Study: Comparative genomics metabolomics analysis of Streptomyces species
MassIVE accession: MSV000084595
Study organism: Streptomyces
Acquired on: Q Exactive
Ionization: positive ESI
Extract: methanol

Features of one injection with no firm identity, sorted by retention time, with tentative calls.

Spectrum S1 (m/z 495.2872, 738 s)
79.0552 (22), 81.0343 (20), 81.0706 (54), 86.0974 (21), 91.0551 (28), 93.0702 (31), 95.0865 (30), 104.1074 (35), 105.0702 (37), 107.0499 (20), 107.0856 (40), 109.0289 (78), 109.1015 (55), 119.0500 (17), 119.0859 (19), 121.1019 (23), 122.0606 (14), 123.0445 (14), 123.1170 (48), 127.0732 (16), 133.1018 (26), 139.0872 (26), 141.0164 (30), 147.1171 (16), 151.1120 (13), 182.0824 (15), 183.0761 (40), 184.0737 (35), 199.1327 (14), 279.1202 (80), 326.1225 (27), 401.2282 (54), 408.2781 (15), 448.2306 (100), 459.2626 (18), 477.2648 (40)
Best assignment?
Low-mass fragments fit 151.1120 C10H15O+, 147.1171 C11H15+, 139.0872 C7H11N2O+, 133.1018 C10H13+, 123.1170 C9H15+, 123.0445 C7H7O2+, 122.0606 C7H8NO+, 121.1019 C9H13+, 119.0859 C9H11+, 109.1015 C8H13+, 109.0289 C6H5O2+, 107.0856 C8H11+, 107.0499 C7H7O+, 105.0702 C8H9+, 104.1074 C5H14NO+, 93.0702 C7H9+, 81.0706 C6H9+. Commonly read as 104.1074 (choline), though other structures fit.

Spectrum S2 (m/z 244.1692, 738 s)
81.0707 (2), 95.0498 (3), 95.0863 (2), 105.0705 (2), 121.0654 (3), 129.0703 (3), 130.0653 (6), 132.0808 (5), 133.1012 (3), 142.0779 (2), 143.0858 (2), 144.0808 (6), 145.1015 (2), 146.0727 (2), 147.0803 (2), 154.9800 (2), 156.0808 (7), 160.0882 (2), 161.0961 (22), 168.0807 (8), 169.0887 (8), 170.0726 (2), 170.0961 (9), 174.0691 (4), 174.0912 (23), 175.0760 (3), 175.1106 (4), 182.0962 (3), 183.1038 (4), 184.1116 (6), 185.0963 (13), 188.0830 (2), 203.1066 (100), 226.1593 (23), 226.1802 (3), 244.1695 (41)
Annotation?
Composition C16H22NO+; not identified further. A better scan would help confirm this.

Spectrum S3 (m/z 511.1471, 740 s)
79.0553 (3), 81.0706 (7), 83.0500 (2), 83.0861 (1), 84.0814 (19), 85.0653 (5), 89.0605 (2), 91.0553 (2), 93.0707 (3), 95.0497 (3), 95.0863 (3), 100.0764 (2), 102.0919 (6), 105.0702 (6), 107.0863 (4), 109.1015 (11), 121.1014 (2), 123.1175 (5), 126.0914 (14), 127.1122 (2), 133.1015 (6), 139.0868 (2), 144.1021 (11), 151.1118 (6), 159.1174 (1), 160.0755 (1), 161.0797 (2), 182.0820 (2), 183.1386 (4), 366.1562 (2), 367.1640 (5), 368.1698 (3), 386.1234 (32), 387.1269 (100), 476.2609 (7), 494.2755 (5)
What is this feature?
Low-mass fragments fit 151.1118 C10H15O+, 144.1021 C7H14NO2+, 133.1015 C10H13+, 126.0914 C7H12NO+, 109.1015 C8H13+, 105.0702 C8H9+, 102.0919 C5H12NO+, 85.0653 C5H9O+, 84.0814 C5H10N+, 81.0706 C6H9+. Commonly read as 84.0814 (lysine or pipecolate immonium), though other structures fit.

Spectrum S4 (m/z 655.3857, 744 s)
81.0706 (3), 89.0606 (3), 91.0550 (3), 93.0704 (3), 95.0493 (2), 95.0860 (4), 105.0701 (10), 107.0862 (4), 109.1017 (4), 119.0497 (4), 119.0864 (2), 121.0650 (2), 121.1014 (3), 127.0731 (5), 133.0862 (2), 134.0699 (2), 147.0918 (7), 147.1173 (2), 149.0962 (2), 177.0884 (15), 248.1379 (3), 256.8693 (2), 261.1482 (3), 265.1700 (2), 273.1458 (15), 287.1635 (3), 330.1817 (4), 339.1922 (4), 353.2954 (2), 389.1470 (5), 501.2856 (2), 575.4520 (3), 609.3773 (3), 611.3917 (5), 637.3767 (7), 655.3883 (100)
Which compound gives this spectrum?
Precursor loses H2O to 637.3767. Low-mass fragments fit 149.0962 C10H13O+, 147.1173 C11H15+, 147.0918 C9H11N2+, 133.0862 C6H13O3+, 121.1014 C9H13+, 121.0650 C8H9O+, 109.1017 C8H13+, 107.0862 C8H11+, 105.0701 C8H9+, 95.0860 C7H11+, 95.0493 C6H7O+, 93.0704 C7H9+, 91.0550 C7H7+, 81.0706 C6H9+. Commonly read as 133.0862 (polyethylene glycol unit), 91.0550 (benzyl or tropylium), though other structures fit.

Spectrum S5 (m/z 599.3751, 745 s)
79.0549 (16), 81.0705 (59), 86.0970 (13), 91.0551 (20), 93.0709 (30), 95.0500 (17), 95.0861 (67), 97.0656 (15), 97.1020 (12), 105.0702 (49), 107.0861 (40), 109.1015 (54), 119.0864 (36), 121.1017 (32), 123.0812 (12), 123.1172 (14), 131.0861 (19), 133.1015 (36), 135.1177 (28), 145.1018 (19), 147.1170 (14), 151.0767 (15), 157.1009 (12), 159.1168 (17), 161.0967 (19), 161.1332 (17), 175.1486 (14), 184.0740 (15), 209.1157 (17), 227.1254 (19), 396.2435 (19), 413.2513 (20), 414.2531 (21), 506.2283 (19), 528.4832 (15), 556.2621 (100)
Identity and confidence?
Low-mass fragments fit 161.1332 C12H17+, 159.1168 C12H15+, 147.1170 C11H15+, 145.1018 C11H13+, 135.1177 C10H15+, 133.1015 C10H13+, 131.0861 C10H11+, 123.1172 C9H15+, 123.0812 C8H11O+, 121.1017 C9H13+, 109.1015 C8H13+, 107.0861 C8H11+, 105.0702 C8H9+, 95.0861 C7H11+, 86.0970 C5H12N+, 81.0705 C6H9+, 79.0549 C6H7+.

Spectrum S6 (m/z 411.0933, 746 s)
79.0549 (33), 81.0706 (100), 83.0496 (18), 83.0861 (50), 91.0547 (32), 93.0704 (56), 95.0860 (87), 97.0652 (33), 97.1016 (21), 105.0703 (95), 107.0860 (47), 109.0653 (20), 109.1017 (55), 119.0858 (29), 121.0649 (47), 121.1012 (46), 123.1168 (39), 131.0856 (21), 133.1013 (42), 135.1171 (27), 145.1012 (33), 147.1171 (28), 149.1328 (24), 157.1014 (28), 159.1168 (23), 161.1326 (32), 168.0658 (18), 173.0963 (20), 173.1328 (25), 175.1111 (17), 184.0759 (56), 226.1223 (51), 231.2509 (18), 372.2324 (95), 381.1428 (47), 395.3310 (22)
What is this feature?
Low-mass fragments fit 173.1328 C13H17+, 168.0658 C8H10NO3+, 161.1326 C12H17+, 159.1168 C12H15+, 157.1014 C12H13+, 149.1328 C11H17+, 147.1171 C11H15+, 145.1012 C11H13+, 135.1171 C10H15+, 133.1013 C10H13+, 131.0856 C10H11+, 123.1168 C9H15+, 121.1012 C9H13+, 121.0649 C8H9O+, 119.0858 C9H11+, 109.1017 C8H13+, 109.0653 C7H9O+, 107.0860 C8H11+, 105.0703 C8H9+, 97.1016 C7H13+, 97.0652 C6H9O+, 95.0860 C7H11+, 93.0704 C7H9+, 91.0547 C7H7+, 83.0861 C6H11+, 83.0496 C5H7O+, 81.0706 C6H9+, 79.0549 C6H7+. Commonly read as 91.0547 (benzyl or tropylium), though other structures fit.

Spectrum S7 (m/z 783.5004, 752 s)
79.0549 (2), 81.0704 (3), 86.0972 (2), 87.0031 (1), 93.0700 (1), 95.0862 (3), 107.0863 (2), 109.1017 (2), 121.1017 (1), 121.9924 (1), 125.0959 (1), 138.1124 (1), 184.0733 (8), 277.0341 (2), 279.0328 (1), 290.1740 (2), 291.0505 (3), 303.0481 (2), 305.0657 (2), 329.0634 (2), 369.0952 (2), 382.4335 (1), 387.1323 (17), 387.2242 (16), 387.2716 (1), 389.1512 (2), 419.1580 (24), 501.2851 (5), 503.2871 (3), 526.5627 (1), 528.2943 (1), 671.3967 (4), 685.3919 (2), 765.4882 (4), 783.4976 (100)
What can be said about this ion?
Low-mass fragments fit 125.0959 C8H13O+, 109.1017 C8H13+, 107.0863 C8H11+, 95.0862 C7H11+, 86.0972 C5H12N+, 81.0704 C6H9+, 79.0549 C6H7+.

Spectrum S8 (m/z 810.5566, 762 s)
71.0862 (33, C5H11+), 73.0655 (3), 85.1018 (20, C6H13+), 87.0446 (32, C4H7O2+), 89.0602 (100, C4H9O2+), 91.0547 (6, C7H7+), 93.0704 (4), 105.0701 (3), 107.0706 (4, C4H11O3+), 107.0860 (2), 117.0914 (3), 119.0491 (3), 119.0858 (5, C9H11+), 121.0650 (16, C8H9O+), 131.0703 (9, C6H11O3+), 133.0860 (64, C6H13O3+), 135.0805 (6, C9H11O+), 135.1170 (2), 147.0804 (10, C10H11O+), 149.0962 (7, C10H13O+), 163.1119 (5, C11H15O+), 165.0910 (5, C10H13O2+), 175.0966 (6, C8H15O4+), 177.1123 (18, C8H17O4+), 191.1066 (3), 193.1216 (3), 211.1326 (3), 221.1380 (3), 235.1325 (2), 247.2056 (21, C17H27O+), 273.2206 (3), 289.2520 (2), 291.2318 (24, C19H31O2+), 335.2583 (4, C21H35O3+), 793.5289 (2), 810.5486 (3)
Identity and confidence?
[M+NH4]+ of C41H76O14; a weak lead is CCCCCCCCCc1ccc(OCCOCCOCCOCCOCCOCCOCCOCCOCCOCCOCCOCCOCCO)cc1 or something close to it.
Structure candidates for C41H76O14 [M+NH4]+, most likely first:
CCCCCCCCCc1ccc(OCCOCCOCCOCCOCCOCCOCCOCCOCCOCCOCCOCCOCCO)cc1: 23%
CCCCCCC(C)(C)c1ccc(OCCOCCOCCOCCOCCOCCOCCOCCOCCOCCOCCOCCOCCO)cc1: 5%
CCC(C)CCC(CC)c1ccc(OCCOCCOCCOCCOCCOCCOCCOCCOCCOCCOCCOCCOCCO)cc1: 5%
CCCCCC(C)(CC)c1ccc(OCCOCCOCCOCCOCCOCCOCCOCCOCCOCCOCCOCCOCCO)cc1: 3%
something else: 64%

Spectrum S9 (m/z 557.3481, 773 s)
79.0548 (34, C6H7+), 81.0706 (92, C6H9+), 83.0497 (49, C5H7O+), 89.0601 (51), 93.0703 (69, C7H9+), 95.0860 (100, C7H11+), 97.0655 (33, C6H9O+), 105.0705 (99, C8H9+), 107.0858 (81, C8H11+), 109.0650 (71, C7H9O+), 109.1015 (61, C8H13+), 119.0857 (55, C9H11+), 121.0652 (33, C8H9O+), 121.1013 (58, C9H13+), 123.0806 (35, C8H11O+), 123.1171 (31, C9H15+), 127.0727 (73), 133.1012 (69, C10H13+), 135.1170 (37, C10H15+), 145.1013 (42, C11H13+), 147.1167 (31, C11H15+), 149.0954 (27), 151.1118 (30, C10H15O+), 153.0546 (64, C8H9O3+), 159.1167 (28, C12H15+), 161.0963 (29, C11H13O+), 163.1122 (36, C11H15O+), 173.1327 (47, C13H17+), 175.1482 (26, C13H19+), 187.1476 (27, C14H19+), 201.1273 (27, C14H17O+), 283.2631 (32, C18H35O2+), 284.2660 (38), 388.1380 (28), 389.1459 (27), 539.3317 (26)
Identity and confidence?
C33H49O7+; most likely C33H48O7 as [M+H]+. No structure assigned.
Structure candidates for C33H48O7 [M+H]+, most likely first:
Kazusamycin, CCC(C=CC1OC(=O)C=CC1C)=CC(C)CC=CC(C)=CC(CO)C(=O)C(C)C(O)C(C)CC(C)=CC(=O)O: 10%
something else: 90%

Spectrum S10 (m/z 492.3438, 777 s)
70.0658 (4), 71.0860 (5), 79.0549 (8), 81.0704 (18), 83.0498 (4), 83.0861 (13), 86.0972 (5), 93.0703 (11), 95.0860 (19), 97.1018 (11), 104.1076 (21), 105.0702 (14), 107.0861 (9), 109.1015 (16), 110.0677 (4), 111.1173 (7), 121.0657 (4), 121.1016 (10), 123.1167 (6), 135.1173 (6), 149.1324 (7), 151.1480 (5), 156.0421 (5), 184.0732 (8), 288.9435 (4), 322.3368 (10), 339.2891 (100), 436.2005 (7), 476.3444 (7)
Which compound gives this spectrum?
Low-mass fragments fit 149.1324 C11H17+, 135.1173 C10H15+, 123.1167 C9H15+, 121.1016 C9H13+, 111.1173 C8H15+, 109.1015 C8H13+, 107.0861 C8H11+, 105.0702 C8H9+, 104.1076 C5H14NO+, 97.1018 C7H13+, 95.0860 C7H11+, 93.0703 C7H9+, 83.0861 C6H11+, 81.0704 C6H9+, 79.0549 C6H7+. Commonly read as 104.1076 (choline), though other structures fit. Formula candidates: C25H51NO6P+, score 0.22.

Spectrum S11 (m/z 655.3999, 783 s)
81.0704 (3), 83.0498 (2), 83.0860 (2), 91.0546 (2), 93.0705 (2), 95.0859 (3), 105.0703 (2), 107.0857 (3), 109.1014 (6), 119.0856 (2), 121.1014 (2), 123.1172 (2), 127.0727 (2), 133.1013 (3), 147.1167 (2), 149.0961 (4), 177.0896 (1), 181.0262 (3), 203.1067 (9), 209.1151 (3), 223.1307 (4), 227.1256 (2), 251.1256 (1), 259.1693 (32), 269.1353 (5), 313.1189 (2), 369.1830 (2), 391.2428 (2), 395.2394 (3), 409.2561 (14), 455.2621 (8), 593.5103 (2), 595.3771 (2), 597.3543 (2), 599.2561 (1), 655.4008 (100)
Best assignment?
Low-mass fragments fit 149.0961 C10H13O+, 147.1167 C11H15+, 133.1013 C10H13+, 123.1172 C9H15+, 121.1014 C9H13+, 119.0856 C9H11+, 109.1014 C8H13+, 107.0857 C8H11+, 105.0703 C8H9+, 95.0859 C7H11+, 93.0705 C7H9+, 91.0546 C7H7+, 83.0498 C5H7O+, 81.0704 C6H9+.

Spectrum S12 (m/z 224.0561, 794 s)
86.9902 (1), 95.0860 (1), 109.1012 (1), 113.9638 (2), 120.0446 (20), 155.9745 (3), 159.9694 (1), 167.9936 (100, C7H6NS2+ loss of C4H8), 177.9563 (2), 178.0324 (11), 181.0970 (2), 200.9723 (1), 224.0564 (33, C11H14NS2+ precursor)
Best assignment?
Ion formula probably C11H14NS2+. The call may need more than this one scan.
Structure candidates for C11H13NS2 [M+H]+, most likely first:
Butylcaptax, CCCCSc1nc2ccccc2s1: 17%
2-tert-butylsulfanyl-1,3-benzothiazole, CC(C)(C)Sc1nc2ccccc2s1: 5%
2-(2-methylpropylsulfanyl)-1,3-benzothiazole, CC(C)CSc1nc2ccccc2s1: 3%
something else: 75%

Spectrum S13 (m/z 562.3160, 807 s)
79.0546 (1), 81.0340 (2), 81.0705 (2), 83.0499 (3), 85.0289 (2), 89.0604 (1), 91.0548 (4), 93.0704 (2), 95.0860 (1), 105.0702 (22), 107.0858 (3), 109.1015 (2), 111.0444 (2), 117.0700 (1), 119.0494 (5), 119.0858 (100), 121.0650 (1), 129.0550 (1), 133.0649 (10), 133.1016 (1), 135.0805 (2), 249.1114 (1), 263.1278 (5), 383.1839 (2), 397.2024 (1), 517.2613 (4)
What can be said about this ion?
Formula candidates: C34H44NO6+, score 0.78. Under C34H44NO6+: fragment formulas: 263.1278 C15H19O4+, 133.0649 C9H9O+, 119.0858 C9H11+, 119.0494 C8H7O+, 105.0702 C8H9+.

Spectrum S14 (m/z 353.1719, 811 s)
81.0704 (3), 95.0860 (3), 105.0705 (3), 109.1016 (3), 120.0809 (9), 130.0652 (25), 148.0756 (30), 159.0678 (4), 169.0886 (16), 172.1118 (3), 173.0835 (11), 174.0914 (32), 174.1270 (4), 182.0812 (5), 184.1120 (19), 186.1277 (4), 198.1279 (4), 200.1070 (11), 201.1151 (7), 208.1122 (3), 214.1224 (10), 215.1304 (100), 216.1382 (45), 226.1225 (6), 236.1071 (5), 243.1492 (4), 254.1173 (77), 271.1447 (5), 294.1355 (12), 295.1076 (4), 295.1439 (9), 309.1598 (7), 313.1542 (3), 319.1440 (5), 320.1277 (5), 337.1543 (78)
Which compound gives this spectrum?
Probably not a sample metabolite as such: calcium adduct ion, CaC13H31NO7+.

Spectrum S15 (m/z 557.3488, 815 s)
79.0551 (12, C6H7+), 81.0705 (35, C6H9+), 83.0497 (16, C5H7O+), 83.0864 (12, C6H11+), 91.0548 (16, C7H7+), 93.0703 (26, C7H9+), 95.0859 (42, C7H11+), 97.0652 (14, C6H9O+), 105.0703 (22, C8H9+), 107.0859 (50, C8H11+), 109.0651 (43, C7H9O+), 109.1016 (18, C8H13+), 111.0806 (14, C7H11O+), 119.0857 (29, C9H11+), 121.1013 (27, C9H13+), 123.0806 (19, C8H11O+), 123.1169 (22, C9H15+), 124.1123 (100), 125.0603 (12, C7H9O2+), 131.0855 (13, C10H11+), 133.1014 (27, C10H13+), 135.0811 (12, C9H11O+), 135.1171 (18, C10H15+), 137.0962 (17, C9H13O+), 145.1011 (22, C11H13+), 147.1165 (16, C11H15+), 149.0969 (12, C10H13O+), 151.1118 (21, C10H15O+), 153.0547 (27, C8H9O3+), 159.1169 (17, C12H15+), 161.0959 (16, C11H13O+), 163.1116 (18, C11H15O+), 163.1489 (12, C12H19+), 173.1327 (24, C13H17+), 175.1490 (12, C13H19+), 189.1271 (16, C13H17O+)
Annotation?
Composition C33H49O7+; not identified further.

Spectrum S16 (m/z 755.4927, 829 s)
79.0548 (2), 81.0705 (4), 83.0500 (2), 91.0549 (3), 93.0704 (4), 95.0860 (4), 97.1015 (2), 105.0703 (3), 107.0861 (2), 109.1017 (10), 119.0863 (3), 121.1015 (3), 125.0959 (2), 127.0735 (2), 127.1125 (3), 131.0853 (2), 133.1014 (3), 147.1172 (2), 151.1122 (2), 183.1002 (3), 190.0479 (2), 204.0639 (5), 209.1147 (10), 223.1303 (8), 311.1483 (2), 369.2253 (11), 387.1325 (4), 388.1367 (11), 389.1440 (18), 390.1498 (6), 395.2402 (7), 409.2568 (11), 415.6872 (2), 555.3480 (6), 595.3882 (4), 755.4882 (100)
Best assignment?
Low-mass fragments fit 151.1122 C10H15O+, 147.1172 C11H15+, 133.1014 C10H13+, 131.0853 C10H11+, 127.1125 C8H15O+, 121.1015 C9H13+, 119.0863 C9H11+, 109.1017 C8H13+, 107.0861 C8H11+, 105.0703 C8H9+, 97.1015 C7H13+, 95.0860 C7H11+, 93.0704 C7H9+, 91.0549 C7H7+, 81.0705 C6H9+, 79.0548 C6H7+.
